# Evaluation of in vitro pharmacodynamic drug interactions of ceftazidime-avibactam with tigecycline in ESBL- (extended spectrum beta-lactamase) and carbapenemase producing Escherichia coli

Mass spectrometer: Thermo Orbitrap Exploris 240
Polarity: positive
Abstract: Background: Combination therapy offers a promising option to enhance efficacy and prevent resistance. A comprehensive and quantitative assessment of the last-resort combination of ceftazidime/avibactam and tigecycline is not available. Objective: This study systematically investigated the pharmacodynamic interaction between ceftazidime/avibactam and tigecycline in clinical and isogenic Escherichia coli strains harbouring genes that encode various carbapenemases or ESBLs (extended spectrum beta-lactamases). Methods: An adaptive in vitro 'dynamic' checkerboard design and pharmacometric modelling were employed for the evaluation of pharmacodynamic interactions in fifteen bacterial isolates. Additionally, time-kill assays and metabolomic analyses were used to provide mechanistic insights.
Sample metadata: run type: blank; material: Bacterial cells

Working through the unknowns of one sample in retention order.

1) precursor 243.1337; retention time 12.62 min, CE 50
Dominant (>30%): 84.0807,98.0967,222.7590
Tentative composition C11H19N2O4+.

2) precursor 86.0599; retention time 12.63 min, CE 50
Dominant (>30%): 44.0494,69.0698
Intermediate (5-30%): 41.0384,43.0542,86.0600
Neutral losses: C2H2O to 44.0494. C4H8NO+; most likely C4H7NO as [M+H]+. No structure assigned. The spectrum may be mixed.
Structure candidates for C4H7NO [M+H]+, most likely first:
  pyrrolidin-3-one, O=C1CCNC1 0.10
  2-methylazetidin-3-one, CC1NCC1=O 0.03
  something else 0.87

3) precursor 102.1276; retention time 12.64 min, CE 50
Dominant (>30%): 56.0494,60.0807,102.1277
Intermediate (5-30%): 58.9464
Neutral losses: C3H6 to 60.0807. C6H16N+; most likely C6H15N as [M+H]+. No structure assigned.

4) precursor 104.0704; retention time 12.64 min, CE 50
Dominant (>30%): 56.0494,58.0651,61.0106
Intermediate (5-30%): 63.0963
Neutral losses: CH2O2 to 58.0651. C4H10NO2+; most likely C4H9NO2 as [M+H]+. No structure assigned.
Structure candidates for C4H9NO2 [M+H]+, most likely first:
  (3-aminooxetan-3-yl)methanol, NC1(CO)COC1 0.11
  something else 0.89

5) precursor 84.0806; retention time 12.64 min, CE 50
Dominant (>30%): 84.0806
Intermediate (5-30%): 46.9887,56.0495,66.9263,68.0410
Neutral losses: C2H4 to 56.0495. C5H10N+; most likely C5H9N as [M+H]+. No structure assigned.
Structure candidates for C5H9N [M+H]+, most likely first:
  Pentanenitrile, CCCCC#N 0.13
  2-Methylbutyronitrile, CCC(C)C#N 0.04
  something else 0.83

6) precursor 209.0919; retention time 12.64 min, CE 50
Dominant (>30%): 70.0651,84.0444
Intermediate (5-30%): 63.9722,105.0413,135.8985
Tentative composition C10H13N2O3+.

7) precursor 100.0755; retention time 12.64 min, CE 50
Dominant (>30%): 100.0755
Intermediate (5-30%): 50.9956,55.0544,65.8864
Neutral losses: CH3NO to 55.0544. Tentative composition C5H10NO+.

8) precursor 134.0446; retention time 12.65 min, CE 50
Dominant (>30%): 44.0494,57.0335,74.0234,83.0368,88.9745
Neutral losses: C2H4O2 to 74.0234. C4H8NO4+; most likely C4H7NO4 as [M+H]+. No structure assigned. The spectrum may be mixed.
Structure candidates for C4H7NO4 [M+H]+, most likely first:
  Aspartic acid, NC(CC(=O)O)C(=O)O 0.26
  something else 0.74

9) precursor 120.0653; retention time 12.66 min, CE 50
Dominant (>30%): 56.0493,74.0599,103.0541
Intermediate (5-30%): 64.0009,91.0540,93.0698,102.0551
Neutral losses: H2O to 102.0551, CH2O2 to 74.0599, CH2O2 + H2O to 56.0493. The ion is C4H10NO3+.

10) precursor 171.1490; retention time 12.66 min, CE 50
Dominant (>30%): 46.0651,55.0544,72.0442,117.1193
C9H19N2O+; most likely C9H18N2O as [M+H]+. No structure assigned.

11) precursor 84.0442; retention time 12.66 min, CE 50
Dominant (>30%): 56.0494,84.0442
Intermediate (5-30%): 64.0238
Neutral losses: CO to 56.0494. The ion is C4H6NO+. This scan alone may not settle the call. The spectrum may be mixed.

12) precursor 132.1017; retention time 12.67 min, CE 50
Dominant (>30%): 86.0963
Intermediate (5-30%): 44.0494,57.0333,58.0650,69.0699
Neutral losses: CH2O2 to 86.0963. [M+H]+ of C6H13NO2; probably Leucine, CC(C)CC(N)C(=O)O or a near isomer. Class: Carboxylic acids and derivatives.
Structure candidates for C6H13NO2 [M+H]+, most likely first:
  Leucine, CC(C)CC(N)C(=O)O 0.83
  something else 0.17

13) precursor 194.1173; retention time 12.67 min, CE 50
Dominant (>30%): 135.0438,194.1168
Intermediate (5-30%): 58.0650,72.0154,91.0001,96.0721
Neutral losses: C3H9N to 135.0438.

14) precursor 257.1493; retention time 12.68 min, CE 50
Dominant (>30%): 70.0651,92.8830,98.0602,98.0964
Tentative composition C12H21N2O4+.

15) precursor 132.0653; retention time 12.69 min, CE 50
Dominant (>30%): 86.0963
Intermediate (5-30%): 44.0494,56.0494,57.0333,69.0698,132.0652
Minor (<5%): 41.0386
The ion is C5H10NO3+. Some main peaks are unassigned, so the spectrum may be mixed. The spectrum may be mixed.

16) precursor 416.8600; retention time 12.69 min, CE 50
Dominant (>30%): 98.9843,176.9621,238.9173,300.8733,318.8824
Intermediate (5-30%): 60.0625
Likely inorganic or metal-containing ion.

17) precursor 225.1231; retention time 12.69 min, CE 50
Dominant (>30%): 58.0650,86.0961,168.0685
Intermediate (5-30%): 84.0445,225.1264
The ion is C11H17N2O3+. This scan alone may not settle the call. The spectrum may be mixed.

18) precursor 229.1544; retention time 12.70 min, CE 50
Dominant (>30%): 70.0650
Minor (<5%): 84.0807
C11H21N2O3+; most likely C11H20N2O3 as [M+H]+. No structure assigned. Class: Carboxylic acids and derivatives.

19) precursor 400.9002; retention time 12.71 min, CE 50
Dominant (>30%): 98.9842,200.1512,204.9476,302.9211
Likely inorganic or metal-containing ion.

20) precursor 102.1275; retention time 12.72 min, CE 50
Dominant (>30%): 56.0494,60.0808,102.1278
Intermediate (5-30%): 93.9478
Neutral losses: C3H6 to 60.0808. C6H16N+; most likely C6H15N as [M+H]+. No structure assigned.

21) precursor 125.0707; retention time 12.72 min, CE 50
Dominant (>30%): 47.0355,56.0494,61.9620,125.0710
Tentative composition C6H9N2O+.

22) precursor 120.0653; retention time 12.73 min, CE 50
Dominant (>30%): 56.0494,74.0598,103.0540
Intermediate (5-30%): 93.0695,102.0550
Neutral losses: H2O to 102.0550, CH2O2 to 74.0598, CH2O2 + H2O to 56.0494. The ion is C4H10NO3+. Class: Carboxylic acids and derivatives.

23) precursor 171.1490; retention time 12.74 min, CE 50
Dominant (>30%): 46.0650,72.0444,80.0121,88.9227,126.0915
Neutral losses: C2H7N to 126.0915. C9H19N2O+; most likely C9H18N2O as [M+H]+. No structure assigned.

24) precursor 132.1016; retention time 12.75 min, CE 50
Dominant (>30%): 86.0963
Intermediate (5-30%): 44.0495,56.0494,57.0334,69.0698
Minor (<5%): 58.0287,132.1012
Neutral losses: CH2O2 to 86.0963. [M+H]+ of C6H13NO2; probably Leucine, CC(C)CC(N)C(=O)O or a near isomer. Class: Carboxylic acids and derivatives.
Structure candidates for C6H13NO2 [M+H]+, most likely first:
  Leucine, CC(C)CC(N)C(=O)O 0.84
  something else 0.16

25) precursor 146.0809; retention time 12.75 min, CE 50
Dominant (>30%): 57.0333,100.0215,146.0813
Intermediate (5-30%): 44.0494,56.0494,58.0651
C6H12NO3+; most likely C6H11NO3 as [M+H]+. No structure assigned.

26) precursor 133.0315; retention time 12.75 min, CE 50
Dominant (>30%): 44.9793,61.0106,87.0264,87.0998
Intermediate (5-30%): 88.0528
Neutral losses: CH2O2 to 87.0264. Tentative composition C5H9O2S+. The spectrum may be mixed.

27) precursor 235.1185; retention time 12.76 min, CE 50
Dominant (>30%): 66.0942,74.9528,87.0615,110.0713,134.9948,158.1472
The ion is C11H15N4O2+. This scan alone may not settle the call. Some main peaks are unassigned, so the spectrum may be mixed.

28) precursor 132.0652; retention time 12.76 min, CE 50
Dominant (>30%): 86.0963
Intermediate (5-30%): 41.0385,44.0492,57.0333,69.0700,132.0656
The ion is C5H10NO3+. Some main peaks are unassigned, so the spectrum may be mixed. The spectrum may be mixed.

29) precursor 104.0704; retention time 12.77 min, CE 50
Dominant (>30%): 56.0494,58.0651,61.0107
Neutral losses: CH2O2 to 58.0651. C4H10NO2+; most likely C4H9NO2 as [M+H]+. No structure assigned.
Structure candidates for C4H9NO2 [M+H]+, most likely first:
  (3-aminooxetan-3-yl)methanol, NC1(CO)COC1 0.11
  something else 0.89

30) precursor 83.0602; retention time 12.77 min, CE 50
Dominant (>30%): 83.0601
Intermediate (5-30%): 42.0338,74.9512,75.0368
Tentative composition C4H7N2+.

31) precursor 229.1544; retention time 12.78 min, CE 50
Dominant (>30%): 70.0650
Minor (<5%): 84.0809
C11H21N2O3+; most likely C11H20N2O3 as [M+H]+. No structure assigned. Class: Carboxylic acids and derivatives.

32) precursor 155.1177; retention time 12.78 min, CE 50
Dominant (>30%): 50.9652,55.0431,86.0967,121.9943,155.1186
Tentative composition C8H15N2O+.

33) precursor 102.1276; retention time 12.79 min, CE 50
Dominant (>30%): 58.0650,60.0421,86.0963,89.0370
C6H16N+; most likely C6H15N as [M+H]+. No structure assigned. Class: Organonitrogen compounds.
Structure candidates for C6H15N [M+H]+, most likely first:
  1,3-Dimethylbutylamine, CC(C)CC(C)N 0.25
  Triethylamine, CCN(CC)CC 0.14
  N,N-dimethylbutylamine, CCCCN(C)C 0.10
  something else 0.51

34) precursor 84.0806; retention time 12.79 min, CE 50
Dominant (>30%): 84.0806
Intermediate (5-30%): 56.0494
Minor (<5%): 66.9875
Neutral losses: C2H4 to 56.0494. C5H10N+; most likely C5H9N as [M+H]+. No structure assigned. This scan alone may not settle the call.
Structure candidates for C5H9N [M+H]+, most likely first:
  2-Methylbutyronitrile, CCC(C)C#N 0.10
  1-methyl-1-azaspiro[2.2]pentane, CN1CC12CC2 0.03
  something else 0.87
